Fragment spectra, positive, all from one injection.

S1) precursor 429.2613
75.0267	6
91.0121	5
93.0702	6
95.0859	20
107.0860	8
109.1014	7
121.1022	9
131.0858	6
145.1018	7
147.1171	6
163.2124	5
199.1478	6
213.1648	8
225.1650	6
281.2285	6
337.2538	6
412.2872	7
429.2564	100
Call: Low-mass fragments fit 147.1171 C11H15+, 145.1018 C11H13+, 131.0858 C10H11+, 109.1014 C8H13+, 107.0860 C8H11+, 95.0859 C7H11+, 93.0702 C7H9+. Elutes at 4.5 min.

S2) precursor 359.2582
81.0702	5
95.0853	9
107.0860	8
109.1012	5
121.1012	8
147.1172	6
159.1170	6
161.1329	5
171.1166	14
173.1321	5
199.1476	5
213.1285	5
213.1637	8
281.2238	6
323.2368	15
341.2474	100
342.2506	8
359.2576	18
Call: [M+H-2H2O]+ of C23H38O5, probably Norcholic acid, CC(CC(=O)O)C1CCC2C3C(O)CC4CC(O)CCC4(C)C3CC(O)C12C. Elutes at 4.6 min.
Ranked candidates for C23H38O5 [M+H-2H2O]+: Norcholic acid, CC(CC(=O)O)C1CCC2C3C(O)CC4CC(O)CCC4(C)C3CC(O)C12C, p=75%; Noravicholic acid, CC(CC(=O)O)C1C(O)CC2C3C(O)CC4CC(O)CCC4(C)C3CCC21C, p=5%; none of these, p=20%
Annotated peaks: 359.2576: C23H35O3+ (precursor); 341.2474: C23H33O2+ (loss of H2O); 323.2368: C23H31O+ (loss of 2 H2O); 213.1637: C16H21+ (loss of C7H14O3); 199.1476: C15H19+ (loss of C8H16O3); 173.1321: C13H17+ (loss of C10H18O3); 171.1166: C13H15+ (loss of C10H20O3); 161.1329: C12H17+ (loss of C11H18O3); 159.1170: C12H15+; 147.1172: C11H15+; 121.1012: C9H13+; 109.1012: C8H13+; 107.0860: C8H11+; 95.0853: C7H11+; 81.0702: C6H9+

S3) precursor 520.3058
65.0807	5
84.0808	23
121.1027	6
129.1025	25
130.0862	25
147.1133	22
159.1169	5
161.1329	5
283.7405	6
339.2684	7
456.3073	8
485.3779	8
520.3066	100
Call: Tentative composition C27H47NNaO5S+. This scan alone may not settle the call. Elutes at 4.0 min.
Annotated peaks: 520.3066: C27H47NNaO5S+ (precursor); 456.3073: C26H43NNaO4+ (loss of CH4OS); 161.1329: C12H17+; 159.1169: C12H15+; 130.0862: C6H12NO2+; 84.0808: C5H10N+

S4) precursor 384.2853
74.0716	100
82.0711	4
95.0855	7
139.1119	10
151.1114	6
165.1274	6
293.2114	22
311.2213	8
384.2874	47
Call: Ion C20H38N3O4+, likely [M+H]+ of C20H37N3O4; structure open. Elutes at 4.3 min.
Annotated peaks: 384.2874: C20H38N3O4+ (precursor); 311.2213: C18H31O4+ (loss of C2H7N3); 293.2114: C18H29O3+ (loss of C2H9N3O); 165.1274: C11H17O+; 151.1114: C10H15O+; 139.1119: C9H15O+; 95.0855: C7H11+

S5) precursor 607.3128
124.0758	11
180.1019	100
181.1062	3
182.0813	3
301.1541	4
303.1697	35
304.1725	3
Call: Tentative composition C33H43N4O7+. Likely class: Tetrapyrroles and derivatives. Elutes at 4.1 min.
Annotated peaks: 303.1697: C17H23N2O3+; 180.1019: C10H14NO2+; 124.0758: C7H10NO+

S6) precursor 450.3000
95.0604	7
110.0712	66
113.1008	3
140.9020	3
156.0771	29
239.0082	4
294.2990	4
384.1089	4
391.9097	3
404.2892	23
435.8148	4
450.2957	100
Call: Low-mass fragments fit 110.0712 C5H8N3+, 95.0604 C5H7N2+. Elutes at 3.9 min.

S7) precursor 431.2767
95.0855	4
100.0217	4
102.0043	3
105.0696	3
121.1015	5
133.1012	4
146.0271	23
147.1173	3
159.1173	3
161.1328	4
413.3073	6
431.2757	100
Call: Tentative composition C24H40NaO5+. This scan alone may not settle the call. Elutes at 4.4 min.

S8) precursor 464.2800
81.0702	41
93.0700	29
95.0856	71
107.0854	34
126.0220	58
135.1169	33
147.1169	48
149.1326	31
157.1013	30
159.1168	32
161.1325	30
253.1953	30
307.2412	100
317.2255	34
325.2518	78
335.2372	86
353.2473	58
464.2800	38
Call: Ranked ion formulas (unconfirmed): C29H38NO4+ 0.81. The first would be C29H37NO4 as [M+H]+. If C29H38NO4+: fragment formulas: 353.2473 C24H33O2+, 335.2372 C24H31O+, 325.2518 C23H33O+, 317.2255 C24H29+, 307.2412 C23H31+, 253.1953 C19H25+, 161.1325 C12H17+, 159.1168 C12H15+, 157.1013 C12H13+, 149.1326 C11H17+, 147.1169 C11H15+, 135.1169 C10H15+, 107.0854 C8H11+, 95.0856 C7H11+, 93.0700 C7H9+, 81.0702 C6H9+. Losses from the precursor: C5H7NO3 to 335.2372. Elutes at 4.2 min.

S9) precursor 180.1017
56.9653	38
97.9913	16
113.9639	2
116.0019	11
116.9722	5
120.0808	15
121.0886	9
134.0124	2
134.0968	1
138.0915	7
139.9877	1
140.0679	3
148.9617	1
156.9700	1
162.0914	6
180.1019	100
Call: The ion is C10H14NO2+. Elutes at 3.9 min.

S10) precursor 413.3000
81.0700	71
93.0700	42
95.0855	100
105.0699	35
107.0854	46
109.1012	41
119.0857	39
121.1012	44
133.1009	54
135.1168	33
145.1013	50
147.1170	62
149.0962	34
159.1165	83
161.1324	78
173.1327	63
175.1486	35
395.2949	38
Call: Ranked ion formulas (unconfirmed): C22H41N2O5+ 0.40. Low-mass fragments fit 173.1327 C13H17+, 161.1324 C12H17+, 159.1165 C12H15+, 149.0962 C10H13O+, 147.1170 C11H15+, 145.1013 C11H13+, 135.1168 C10H15+, 133.1009 C10H13+, 121.1012 C9H13+, 119.0857 C9H11+, 109.1012 C8H13+, 107.0854 C8H11+, 105.0699 C8H9+, 95.0855 C7H11+, 93.0700 C7H9+, 81.0700 C6H9+. Elutes at 4.6 min.

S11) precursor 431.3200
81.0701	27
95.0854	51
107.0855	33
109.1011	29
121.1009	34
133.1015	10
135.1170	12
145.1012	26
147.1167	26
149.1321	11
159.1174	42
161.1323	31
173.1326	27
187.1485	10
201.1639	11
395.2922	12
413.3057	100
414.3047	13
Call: Low-mass fragments fit 173.1326 C13H17+, 161.1323 C12H17+, 159.1174 C12H15+, 149.1321 C11H17+, 147.1167 C11H15+, 145.1012 C11H13+, 135.1170 C10H15+, 133.1015 C10H13+, 121.1009 C9H13+, 109.1011 C8H13+, 107.0855 C8H11+, 95.0854 C7H11+, 81.0701 C6H9+. Elutes at 4.6 min.

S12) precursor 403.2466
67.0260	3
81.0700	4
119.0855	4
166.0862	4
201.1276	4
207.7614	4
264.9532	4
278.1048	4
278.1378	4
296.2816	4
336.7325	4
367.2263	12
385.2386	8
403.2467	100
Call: Ion C24H35O5+, likely [M+H]+ of C24H34O5; structure open. This scan alone may not settle the call. Elutes at 4.0 min.
Ranked candidates for C24H34O5 [M+H]+: Dehydrocholic acid, CC(CCC(=O)O)C1CCC2C3C(=O)CC4CC(=O)CCC4(C)C3CC(=O)C12C, p=8%; Bufogenin B, CC12CCC(O)CC1CCC1C2CCC2(C)C(c3ccc(=O)oc3)C(O)CC12O, p=7%; CC12CCC(O)CC1CCC1C2CCC2(C)C(c3ccoc(=O)c3)C(O)CC12O, p=5%; none of these, p=80%
Annotated peaks: 403.2467: C24H35O5+ (precursor); 385.2386: C24H33O4+ (loss of H2O); 367.2263: C24H31O3+ (loss of 2 H2O); 201.1276: C14H17O+; 119.0855: C9H11+; 81.0700: C6H9+

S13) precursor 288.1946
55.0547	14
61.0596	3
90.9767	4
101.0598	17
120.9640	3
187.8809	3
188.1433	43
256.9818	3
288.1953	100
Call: Tentative composition C18H26NO2+. This scan alone may not settle the call. Elutes at 3.9 min.
Annotated peaks: 288.1953: C18H26NO2+ (precursor); 188.1433: C13H18N+ (loss of C5H8O2); 101.0598: C5H9O2+ (loss of C13H17N); 55.0547: C4H7+

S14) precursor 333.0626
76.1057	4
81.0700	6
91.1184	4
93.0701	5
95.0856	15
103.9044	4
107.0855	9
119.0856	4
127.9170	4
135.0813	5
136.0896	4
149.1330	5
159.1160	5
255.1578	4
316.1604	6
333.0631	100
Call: [M+Na]+ of C12H14N4O4S, probably Sulfadimethoxine, COc1cc(NS(=O)(=O)c2ccc(N)cc2)nc(OC)n1. This ion alone may not settle the call. Elutes at 3.8 min.
Annotated peaks: 333.0631: C12H14N4NaO4S+ (precursor); 135.0813: C9H11O+ (loss of C3H3N4NaO3S); 119.0856: C9H11+; 107.0855: C8H11+; 95.0856: C7H11+; 93.0701: C7H9+; 81.0700: C6H9+

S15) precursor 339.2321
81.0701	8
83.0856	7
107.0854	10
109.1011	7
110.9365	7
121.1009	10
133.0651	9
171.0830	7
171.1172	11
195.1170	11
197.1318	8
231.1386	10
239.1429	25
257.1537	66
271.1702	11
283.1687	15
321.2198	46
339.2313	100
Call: Tentative composition C23H31O2+. Elutes at 4.3 min.
Annotated peaks: 339.2313: C23H31O2+ (precursor); 283.1687: C19H23O2+ (loss of C4H8); 271.1702: C18H23O2+ (loss of C5H8); 257.1537: C17H21O2+ (loss of C6H10); 239.1429: C17H19O+ (loss of C6H12O); 231.1386: C15H19O2+ (loss of C8H12); 197.1318: C15H17+ (loss of C8H14O2); 195.1170: C15H15+ (loss of C8H16O2); 171.1172: C13H15+ (loss of C10H16O2); 133.0651: C9H9O+; 121.1009: C9H13+; 109.1011: C8H13+; 107.0854: C8H11+; 83.0856: C6H11+; 81.0701: C6H9+

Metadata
Sample origin: Rattus norvegicus
MS platform: Q Exactive
Setting: site MI
Material: cecum
Extract: 50% MeOH
Method: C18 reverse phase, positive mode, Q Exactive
Project: CMI - SEED - Cecum Metabolomics
